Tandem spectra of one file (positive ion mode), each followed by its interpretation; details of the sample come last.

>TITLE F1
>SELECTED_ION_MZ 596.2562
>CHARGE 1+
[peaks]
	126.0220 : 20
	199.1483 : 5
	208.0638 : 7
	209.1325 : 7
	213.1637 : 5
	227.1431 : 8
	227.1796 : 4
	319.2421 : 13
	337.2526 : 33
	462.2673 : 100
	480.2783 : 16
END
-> Ion formula C26H46NO10S2+; adduct and structure open. It comes off at 694 s. CE 30.

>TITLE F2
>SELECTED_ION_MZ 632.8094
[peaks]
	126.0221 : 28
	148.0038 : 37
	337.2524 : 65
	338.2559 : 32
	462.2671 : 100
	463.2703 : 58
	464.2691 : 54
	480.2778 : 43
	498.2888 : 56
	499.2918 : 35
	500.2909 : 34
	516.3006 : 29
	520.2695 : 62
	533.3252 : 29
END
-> No formula scored well. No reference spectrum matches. The spectrum may be mixed. It comes off at 695 s. CE 30.

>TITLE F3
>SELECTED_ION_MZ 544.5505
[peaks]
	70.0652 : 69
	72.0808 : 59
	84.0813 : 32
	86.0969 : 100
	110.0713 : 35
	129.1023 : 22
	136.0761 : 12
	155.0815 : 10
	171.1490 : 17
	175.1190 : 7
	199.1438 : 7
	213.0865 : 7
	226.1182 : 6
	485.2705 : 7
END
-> Small ions: 171.1490 C9H19N2O+, 155.0815 C7H11N2O2+, 136.0761 C8H10NO+, 129.1023 C6H13N2O+, 110.0713 C5H8N3+, 86.0969 C5H12N+, 84.0813 C5H10N+, 72.0808 C4H10N+, 70.0652 C4H8N+. Often a marker: 110.0713 (histidine immonium), 86.0969 (leucine or isoleucine immonium), 84.0813 (lysine or pipecolate immonium); isomers are possible. No formula scored well. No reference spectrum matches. The spectrum may be mixed. It comes off at 696 s. CE 30.

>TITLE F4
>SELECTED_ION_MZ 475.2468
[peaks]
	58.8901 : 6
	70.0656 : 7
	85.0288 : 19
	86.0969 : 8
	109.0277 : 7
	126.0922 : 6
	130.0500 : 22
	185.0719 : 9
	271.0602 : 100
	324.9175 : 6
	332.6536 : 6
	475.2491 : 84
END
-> Small ions: 130.0500 C5H8NO3+, 86.0969 C5H12N+, 85.0288 C4H5O2+, 70.0656 C4H8N+. Ranked ion formulas (unconfirmed): C22H39N2O7S+ (62% of fragment height). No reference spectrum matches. The spectrum may be mixed. It comes off at 705 s. CE 30.

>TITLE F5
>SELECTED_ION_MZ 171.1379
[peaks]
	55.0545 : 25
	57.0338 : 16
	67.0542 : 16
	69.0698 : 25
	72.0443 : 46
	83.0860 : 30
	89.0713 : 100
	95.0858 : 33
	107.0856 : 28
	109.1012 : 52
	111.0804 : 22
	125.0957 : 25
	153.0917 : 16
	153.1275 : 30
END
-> Likely formula C10H18O2 ([M+H]+, ion C10H19O2+). The spectrum may be mixed. It comes off at 706 s. CE 30.
Peaks:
  153.1275 C10H17O+ (loss of H2O)
  125.0957 C8H13O+ (loss of C2H6O)
  111.0804 C7H11O+ (loss of C3H8O)
  109.1012 C8H13+ (loss of C2H6O2)
  107.0856 C8H11+ (loss of C2H8O2)
  95.0858 C7H11+ (loss of C3H8O2)
  83.0860 C6H11+ (loss of C4H8O2)
  69.0698 C5H9+
  67.0542 C5H7+
  57.0338 C3H5O+
  55.0545 C4H7+
Ranked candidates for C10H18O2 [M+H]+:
  3-hexenyl butyrate, CCC=CCCOC(=O)CCC: 0.23
  delta-Decalactone, CCCCCC1CCCC(=O)O1: 0.10
  Citronellic acid, CC(C)=CCCC(C)CC(=O)O: 0.06
  3Z-Hexenyl isobutyrate, CCC=CCCOC(=O)C(C)C: 0.04
  not listed: 0.57

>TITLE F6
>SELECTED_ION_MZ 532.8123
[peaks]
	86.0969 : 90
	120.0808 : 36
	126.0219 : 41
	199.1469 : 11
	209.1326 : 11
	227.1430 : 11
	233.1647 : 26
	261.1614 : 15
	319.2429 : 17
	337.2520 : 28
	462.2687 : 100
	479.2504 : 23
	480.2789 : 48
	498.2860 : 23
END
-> Small ions: 120.0808 C8H10N+, 86.0969 C5H12N+. Often a marker: 120.0808 (phenylalanine immonium), 86.0969 (leucine or isoleucine immonium); isomers are possible. No formula scored well. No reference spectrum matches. The spectrum may be mixed. It comes off at 718 s. CE 30.

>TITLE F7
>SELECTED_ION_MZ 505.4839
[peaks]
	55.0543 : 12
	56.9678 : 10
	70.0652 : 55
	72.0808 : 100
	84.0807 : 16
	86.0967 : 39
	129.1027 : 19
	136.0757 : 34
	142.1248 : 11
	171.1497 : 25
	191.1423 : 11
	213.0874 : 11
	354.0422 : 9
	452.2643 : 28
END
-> Small ions: 171.1497 C9H19N2O+, 136.0757 C8H10NO+, 129.1027 C6H13N2O+, 86.0967 C5H12N+, 84.0807 C5H10N+, 72.0808 C4H10N+, 70.0652 C4H8N+, 55.0543 C4H7+. Often a marker: 136.0757 (tyrosine immonium), 86.0967 (leucine or isoleucine immonium), 84.0807 (lysine or pipecolate immonium); isomers are possible. Ranked ion formulas (unconfirmed): C31H61N4O+ (67% of fragment height). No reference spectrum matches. The spectrum may be mixed. It comes off at 720 s. CE 30.

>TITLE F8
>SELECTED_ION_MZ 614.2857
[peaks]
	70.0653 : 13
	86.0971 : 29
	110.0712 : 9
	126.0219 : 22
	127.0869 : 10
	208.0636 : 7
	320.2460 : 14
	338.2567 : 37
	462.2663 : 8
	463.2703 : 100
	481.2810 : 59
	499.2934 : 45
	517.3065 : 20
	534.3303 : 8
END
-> Ion formula C26H49N2O10S2+; adduct and structure open. Class: Steroids and steroid derivatives. What was isolated is the M+1 isotope of that ion. It comes off at 721 s. CE 30.

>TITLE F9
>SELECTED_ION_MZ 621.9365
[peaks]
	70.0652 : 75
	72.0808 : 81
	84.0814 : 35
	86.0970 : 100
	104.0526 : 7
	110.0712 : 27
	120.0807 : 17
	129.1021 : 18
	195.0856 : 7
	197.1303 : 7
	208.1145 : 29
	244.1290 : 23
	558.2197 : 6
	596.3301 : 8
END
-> Small ions: 129.1021 C6H13N2O+, 120.0807 C8H10N+, 110.0712 C5H8N3+, 86.0970 C5H12N+, 72.0808 C4H10N+, 70.0652 C4H8N+. Often a marker: 120.0807 (phenylalanine immonium), 110.0712 (histidine immonium), 86.0970 (leucine or isoleucine immonium); isomers are possible. No formula scored well. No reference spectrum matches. The spectrum may be mixed. It comes off at 723 s. CE 30.

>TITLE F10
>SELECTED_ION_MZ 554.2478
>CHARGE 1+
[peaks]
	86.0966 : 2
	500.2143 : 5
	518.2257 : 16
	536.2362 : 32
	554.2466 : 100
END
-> Neutral losses: 2 H2O to 518.2257. Ranked ion formulas (unconfirmed): C27H37N3NaO8+ (78% of fragment height). Top candidate: [M+Na]+ of C27H37N3O8. If C27H37N3NaO8+: fragments: 536.2362 C27H35N3NaO7+, 86.0966 C5H12N+. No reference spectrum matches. It comes off at 728 s. CE 30.

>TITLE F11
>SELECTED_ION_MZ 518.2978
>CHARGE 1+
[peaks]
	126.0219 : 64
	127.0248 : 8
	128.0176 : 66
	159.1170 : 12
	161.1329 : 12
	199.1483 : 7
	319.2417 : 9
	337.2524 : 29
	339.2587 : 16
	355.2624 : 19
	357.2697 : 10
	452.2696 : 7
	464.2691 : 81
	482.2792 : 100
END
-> Small ions: 161.1329 C12H17+, 159.1170 C12H15+. No formula scored well. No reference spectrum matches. It comes off at 730 s. CE 30.

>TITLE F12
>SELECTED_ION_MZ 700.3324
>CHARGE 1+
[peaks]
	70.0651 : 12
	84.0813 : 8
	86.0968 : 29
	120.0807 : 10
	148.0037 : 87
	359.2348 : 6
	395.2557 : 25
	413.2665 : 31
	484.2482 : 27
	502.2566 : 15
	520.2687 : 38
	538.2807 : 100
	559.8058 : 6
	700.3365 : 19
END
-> [M+Na]+ of C32H55NO12S; a weak lead is CC(CCC(=O)NCCS(=O)(=O)O)C1CCC2C3C(O)CC4CC(OC5OC(CO)C(O)C(O)C5O)CCC4(C)C3CC(O)C12C or something close to it. Another ion of the same compound would help confirm this. It comes off at 752 s. CE 30.
Peaks:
  700.3365 C32H55NNaO12S+ (precursor)
  538.2807 C26H45NNaO7S+
  413.2665 C24H38NaO4+
  395.2557 C24H36NaO3+
  120.0807 C8H10N+
  86.0968 C5H12N+
  84.0813 C5H10N+
  70.0651 C4H8N+

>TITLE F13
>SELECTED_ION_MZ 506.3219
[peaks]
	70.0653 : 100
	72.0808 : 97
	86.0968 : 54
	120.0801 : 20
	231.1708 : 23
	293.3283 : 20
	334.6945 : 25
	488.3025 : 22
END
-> Small ions: 86.0968 C5H12N+, 72.0808 C4H10N+, 70.0653 C4H8N+. Often a marker: 86.0968 (leucine or isoleucine immonium), 70.0653 (proline immonium); isomers are possible. No formula scored well. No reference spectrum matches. The spectrum may be mixed. It comes off at 760 s. CE 30.

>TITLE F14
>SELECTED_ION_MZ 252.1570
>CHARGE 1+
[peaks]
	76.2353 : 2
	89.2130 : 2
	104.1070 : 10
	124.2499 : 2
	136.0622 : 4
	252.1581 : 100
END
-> Ion formula C12H23NNaO3+; adduct and structure open. Another ion of the same compound would help confirm this. It comes off at 763 s. CE 30.

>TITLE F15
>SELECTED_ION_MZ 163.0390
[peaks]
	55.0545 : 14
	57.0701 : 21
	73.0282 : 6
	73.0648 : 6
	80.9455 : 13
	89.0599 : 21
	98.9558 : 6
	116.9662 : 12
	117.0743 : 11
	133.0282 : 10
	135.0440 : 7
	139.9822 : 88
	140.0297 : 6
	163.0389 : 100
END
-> Ion formula probably C9H7O3+. Much of the strong signal is not assigned to this ion. The spectrum may be mixed. It comes off at 765 s. CE 30.

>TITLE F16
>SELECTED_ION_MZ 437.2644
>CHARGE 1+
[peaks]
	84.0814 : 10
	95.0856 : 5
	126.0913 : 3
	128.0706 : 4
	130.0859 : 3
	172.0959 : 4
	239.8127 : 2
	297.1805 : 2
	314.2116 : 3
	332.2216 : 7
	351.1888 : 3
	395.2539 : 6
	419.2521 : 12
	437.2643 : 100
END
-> Ion formula probably C23H37N2O6+. It comes off at 781 s. CE 30.
Peaks:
  437.2643 C23H37N2O6+ (precursor)
  395.2539 C21H35N2O5+ (loss of C2H2O)
  332.2216 C20H30NO3+
  314.2116 C20H28NO2+
  297.1805 C15H25N2O4+
  130.0859 C6H12NO2+
  128.0706 C6H10NO2+
  126.0913 C7H12NO+
  95.0856 C7H11+
  84.0814 C5H10N+

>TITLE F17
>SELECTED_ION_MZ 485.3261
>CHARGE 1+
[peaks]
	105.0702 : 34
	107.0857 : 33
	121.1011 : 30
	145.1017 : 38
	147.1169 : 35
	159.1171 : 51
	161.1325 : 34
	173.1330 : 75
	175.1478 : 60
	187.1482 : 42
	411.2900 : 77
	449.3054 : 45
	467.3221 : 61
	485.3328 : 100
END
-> Neutral losses: 2 H2O to 449.3054. Small ions: 173.1330 C13H17+, 161.1325 C12H17+, 159.1171 C12H15+, 147.1169 C11H15+, 145.1017 C11H13+, 121.1011 C9H13+, 107.0857 C8H11+, 105.0702 C8H9+. No formula scored well. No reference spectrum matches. It comes off at 791 s. CE 30.

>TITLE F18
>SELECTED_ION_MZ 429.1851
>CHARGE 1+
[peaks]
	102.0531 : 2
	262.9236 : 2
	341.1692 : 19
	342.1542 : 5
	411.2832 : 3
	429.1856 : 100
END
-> Likely formula C18H34N2O4S2 ([M+Na]+, ion C18H34N2NaO4S2+). Class: Carboxylic acids and derivatives. Another ion of the same compound would help confirm this. It comes off at 800 s. CE 30.
Peaks:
  429.1856 C18H34N2NaO4S2+ (precursor)
  342.1542 C15H29NNaO2S2+ (loss of C3H5NO2)
  341.1692 C15H30N2NaOS2+ (loss of C3H4O3)

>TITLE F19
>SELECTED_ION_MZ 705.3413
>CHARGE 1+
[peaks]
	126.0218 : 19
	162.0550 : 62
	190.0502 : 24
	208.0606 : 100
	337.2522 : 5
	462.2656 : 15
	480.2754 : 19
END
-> Ranked ion formulas (unconfirmed): C36H53N2O10S+ (76% of fragment height). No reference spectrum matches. It comes off at 802 s. CE 30.

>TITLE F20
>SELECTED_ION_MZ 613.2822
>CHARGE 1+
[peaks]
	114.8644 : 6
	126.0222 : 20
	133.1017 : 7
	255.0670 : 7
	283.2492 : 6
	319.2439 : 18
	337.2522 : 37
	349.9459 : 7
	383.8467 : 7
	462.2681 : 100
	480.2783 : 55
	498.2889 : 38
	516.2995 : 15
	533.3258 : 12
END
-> Ion formula C26H49N2O10S2+; adduct and structure open. It comes off at 809 s. CE 30.

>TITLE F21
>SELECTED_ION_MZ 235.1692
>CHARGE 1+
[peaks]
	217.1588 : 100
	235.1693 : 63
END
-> [M+H]+ of C15H22O2; a weak lead is Valerenic acid, CC(=CC1CCC(C)C2CCC(C)=C12)C(=O)O or something close to it. It comes off at 822 s. CE 30.
Peaks:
  235.1693 C15H23O2+ (precursor)
  217.1588 C15H21O+ (loss of H2O)
Ranked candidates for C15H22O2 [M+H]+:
  Valerenic acid, CC(=CC1CCC(C)C2CCC(C)=C12)C(=O)O: 0.28
  not listed: 0.72

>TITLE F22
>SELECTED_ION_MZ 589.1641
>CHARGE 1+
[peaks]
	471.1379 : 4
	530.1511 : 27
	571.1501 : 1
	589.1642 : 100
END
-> Ranked ion formulas (unconfirmed): C31H29N2O8S+ (75% of fragment height). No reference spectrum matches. It comes off at 833 s. CE 30.

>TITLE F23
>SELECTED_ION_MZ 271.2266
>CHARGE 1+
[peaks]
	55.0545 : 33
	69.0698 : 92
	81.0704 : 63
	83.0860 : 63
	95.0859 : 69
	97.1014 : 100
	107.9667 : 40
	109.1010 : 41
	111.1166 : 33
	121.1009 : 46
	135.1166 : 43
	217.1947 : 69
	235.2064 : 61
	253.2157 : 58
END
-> Ion formula C16H31O3+; adduct and structure open. Class: Fatty Acyls. It comes off at 840 s. CE 30.
Peaks:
  253.2157 C16H29O2+ (loss of H2O)
  235.2064 C16H27O+ (loss of 2 H2O)
  217.1947 C16H25+ (loss of 3 H2O)
  135.1166 C10H15+
  121.1009 C9H13+
  111.1166 C8H15+
  109.1010 C8H13+
  97.1014 C7H13+
  95.0859 C7H11+
  83.0860 C6H11+
  81.0704 C6H9+
  69.0698 C5H9+
  55.0545 C4H7+

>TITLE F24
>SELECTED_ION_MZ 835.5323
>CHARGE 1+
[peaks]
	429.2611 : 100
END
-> [2M+Na]+ of C24H38O5; best candidate, uncertain: 7-Ketodeoxycholic acid, CC(CCC(=O)O)C1CCC2C3C(=O)CC4CC(O)CCC4(C)C3CC(O)C12C. Class: Steroids and steroid derivatives. Another ion of the same compound would help confirm this. It comes off at 853 s. CE 30.
Peaks:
  429.2611 C24H38NaO5+

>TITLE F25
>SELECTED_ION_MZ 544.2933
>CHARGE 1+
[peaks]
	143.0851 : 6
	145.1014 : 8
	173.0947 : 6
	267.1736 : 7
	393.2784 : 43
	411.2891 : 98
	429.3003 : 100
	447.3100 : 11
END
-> Small ions: 145.1014 C11H13+, 143.0851 C11H11+. No formula scored well. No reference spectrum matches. It comes off at 870 s. CE 30.

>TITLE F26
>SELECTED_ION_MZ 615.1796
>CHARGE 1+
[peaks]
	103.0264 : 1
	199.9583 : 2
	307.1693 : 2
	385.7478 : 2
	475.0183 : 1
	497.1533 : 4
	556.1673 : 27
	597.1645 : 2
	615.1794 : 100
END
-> Ranked ion formulas (unconfirmed): C27H32N2NaO13+ (74% of fragment height); C33H31N2O8S+ (74% of fragment height). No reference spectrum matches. It comes off at 873 s. CE 30.

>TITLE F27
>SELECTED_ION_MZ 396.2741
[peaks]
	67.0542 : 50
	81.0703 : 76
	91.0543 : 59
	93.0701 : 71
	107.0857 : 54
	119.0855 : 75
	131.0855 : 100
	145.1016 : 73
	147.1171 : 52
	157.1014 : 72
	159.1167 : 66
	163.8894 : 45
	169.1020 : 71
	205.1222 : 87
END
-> Ion formula probably C22H38NO5+. It comes off at 890 s. CE 30.
Peaks:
  205.1222 C13H17O2+
  169.1020 C13H13+
  159.1167 C12H15+
  157.1014 C12H13+
  147.1171 C11H15+
  145.1016 C11H13+
  131.0855 C10H11+
  119.0855 C9H11+
  107.0857 C8H11+
  93.0701 C7H9+
  91.0543 C7H7+
  81.0703 C6H9+
  67.0542 C5H7+

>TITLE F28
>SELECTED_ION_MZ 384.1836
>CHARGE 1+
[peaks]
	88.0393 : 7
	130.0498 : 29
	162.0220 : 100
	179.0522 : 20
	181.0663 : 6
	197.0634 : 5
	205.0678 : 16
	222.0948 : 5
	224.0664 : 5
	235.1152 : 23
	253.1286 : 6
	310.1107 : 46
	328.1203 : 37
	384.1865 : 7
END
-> Likely formula C19H29NO5S ([M+H]+, ion C19H30NO5S+). Class: Carboxylic acids and derivatives. It comes off at 891 s. CE 30.
Peaks:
  384.1865 C19H30NO5S+ (precursor)
  310.1107 C15H20NO4S+ (loss of C4H10O)
  235.1152 C14H19OS+
  222.0948 C12H16NOS+
  205.0678 C12H13OS+
  197.0634 C10H13O2S+
  179.0522 C10H11OS+
  162.0220 C5H8NO3S+
  130.0498 C5H8NO3+
  88.0393 C3H6NO2+

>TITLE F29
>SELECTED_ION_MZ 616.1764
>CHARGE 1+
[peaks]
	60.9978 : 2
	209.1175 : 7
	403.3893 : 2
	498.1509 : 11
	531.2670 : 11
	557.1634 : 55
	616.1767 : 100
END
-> Ranked ion formulas (unconfirmed): C35H29F3NO4S+ (75% of fragment height). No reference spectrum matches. It comes off at 893 s. CE 30.

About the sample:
Mass spectrometer: Thermo Q Exactive Orbitrap
Study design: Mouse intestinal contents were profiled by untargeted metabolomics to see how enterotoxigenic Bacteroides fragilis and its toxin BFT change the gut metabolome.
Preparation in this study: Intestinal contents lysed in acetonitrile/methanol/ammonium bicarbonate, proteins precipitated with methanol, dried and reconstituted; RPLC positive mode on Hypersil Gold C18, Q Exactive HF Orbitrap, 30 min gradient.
Run type: pooled QC
Run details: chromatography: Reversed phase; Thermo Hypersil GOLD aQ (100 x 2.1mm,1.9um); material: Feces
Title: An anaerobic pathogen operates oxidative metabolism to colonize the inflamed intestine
